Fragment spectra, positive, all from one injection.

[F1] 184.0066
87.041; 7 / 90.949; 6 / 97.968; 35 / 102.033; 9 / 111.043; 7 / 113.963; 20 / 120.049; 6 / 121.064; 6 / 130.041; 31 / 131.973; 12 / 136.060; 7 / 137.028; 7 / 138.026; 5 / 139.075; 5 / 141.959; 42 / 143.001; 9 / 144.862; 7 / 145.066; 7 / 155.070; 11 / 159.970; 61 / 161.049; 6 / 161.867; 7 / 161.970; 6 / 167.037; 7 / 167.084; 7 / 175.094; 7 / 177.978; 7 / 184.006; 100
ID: Neutral losses: C3H6 to 141.959. Small ions: 102.033 C7H4N+. RT 0.7 min.

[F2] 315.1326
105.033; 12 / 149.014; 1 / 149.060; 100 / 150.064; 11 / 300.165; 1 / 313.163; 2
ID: Formula candidates: C17H19N2O4+, score 0.26. RT 1.7 min.

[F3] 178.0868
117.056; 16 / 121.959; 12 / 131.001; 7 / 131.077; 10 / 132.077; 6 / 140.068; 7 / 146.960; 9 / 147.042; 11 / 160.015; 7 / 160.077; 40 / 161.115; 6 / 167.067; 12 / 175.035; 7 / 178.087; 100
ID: Neutral losses: H2O to 160.077. Composition C10H12NO2+; not identified further. A better scan would help confirm this. RT 1.8 min.

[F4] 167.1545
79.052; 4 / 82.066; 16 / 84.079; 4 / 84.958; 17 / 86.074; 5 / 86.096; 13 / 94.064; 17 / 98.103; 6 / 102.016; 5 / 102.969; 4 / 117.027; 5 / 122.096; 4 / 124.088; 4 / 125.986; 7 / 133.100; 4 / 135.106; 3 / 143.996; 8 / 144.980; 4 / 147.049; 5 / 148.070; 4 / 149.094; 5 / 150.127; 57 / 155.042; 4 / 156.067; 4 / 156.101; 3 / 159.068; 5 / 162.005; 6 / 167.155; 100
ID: Neutral losses: NH3 to 150.127. Ion formula probably C10H19N2+. (p = 0.89). RT 2.1 min.

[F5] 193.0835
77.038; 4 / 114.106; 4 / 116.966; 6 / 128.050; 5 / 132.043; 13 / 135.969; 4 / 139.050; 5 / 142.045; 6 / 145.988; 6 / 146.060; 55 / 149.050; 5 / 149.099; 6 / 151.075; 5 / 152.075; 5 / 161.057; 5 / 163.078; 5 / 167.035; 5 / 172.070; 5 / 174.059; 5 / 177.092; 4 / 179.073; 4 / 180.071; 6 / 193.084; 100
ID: Composition C9H14NaO3+; not identified further. This ion alone may not settle the call. RT 2.2 min.

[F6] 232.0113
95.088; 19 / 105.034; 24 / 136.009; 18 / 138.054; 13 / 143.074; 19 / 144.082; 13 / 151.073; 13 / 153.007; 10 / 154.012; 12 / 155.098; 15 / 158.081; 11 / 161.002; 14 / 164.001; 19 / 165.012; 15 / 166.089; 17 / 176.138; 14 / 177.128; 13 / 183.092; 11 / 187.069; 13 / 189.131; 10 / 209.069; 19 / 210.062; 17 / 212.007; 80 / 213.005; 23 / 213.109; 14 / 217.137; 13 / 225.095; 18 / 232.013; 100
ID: Unassigned. RT 2.5 min.

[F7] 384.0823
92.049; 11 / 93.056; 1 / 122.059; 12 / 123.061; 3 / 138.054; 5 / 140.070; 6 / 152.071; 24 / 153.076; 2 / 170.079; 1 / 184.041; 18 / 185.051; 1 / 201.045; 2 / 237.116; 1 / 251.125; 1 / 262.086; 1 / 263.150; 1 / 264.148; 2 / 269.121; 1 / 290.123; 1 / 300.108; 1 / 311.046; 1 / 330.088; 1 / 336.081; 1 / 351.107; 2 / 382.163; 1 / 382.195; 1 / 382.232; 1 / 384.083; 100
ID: Ion C16H16F2N3O4S+, likely [M+H]+ of C16H15F2N3O4S; structure open. (p = 0.90). RT 2.8 min.
Chance of each structure for C16H15F2N3O4S [M+H]+: COc1ccnc(CSn2cnc3c2CCC2=C3OC(F)(F)O2)c1OC (0.16) | COc1ccnc(CSc2nc3cc(OC(F)F)c(O)cc3[nH]2)c1OC (in silico) (0.09) | Pantoprazole, COc1ccnc(CS(=O)c2nc3cc(OC(F)F)ccc3[nH]2)c1OC (0.04) | other (0.71)

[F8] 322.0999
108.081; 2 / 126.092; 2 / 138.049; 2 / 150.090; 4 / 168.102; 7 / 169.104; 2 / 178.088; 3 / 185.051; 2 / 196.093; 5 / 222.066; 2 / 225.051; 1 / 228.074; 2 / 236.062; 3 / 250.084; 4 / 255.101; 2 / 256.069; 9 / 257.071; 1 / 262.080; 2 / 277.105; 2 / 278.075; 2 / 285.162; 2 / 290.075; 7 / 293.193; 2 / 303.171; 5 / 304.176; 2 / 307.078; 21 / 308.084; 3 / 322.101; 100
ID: Ion formula probably C15H14F2N3O3+. A better scan would help confirm this. RT 3.4 min.

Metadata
Organism or sample type: Homo sapiens
MS platform: maXis
Study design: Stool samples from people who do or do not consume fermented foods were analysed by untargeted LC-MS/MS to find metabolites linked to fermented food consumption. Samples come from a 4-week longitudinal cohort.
Material: feces
Data set: Danone fermentation study
Tags: fecal, fermentation, fermented foods
MassIVE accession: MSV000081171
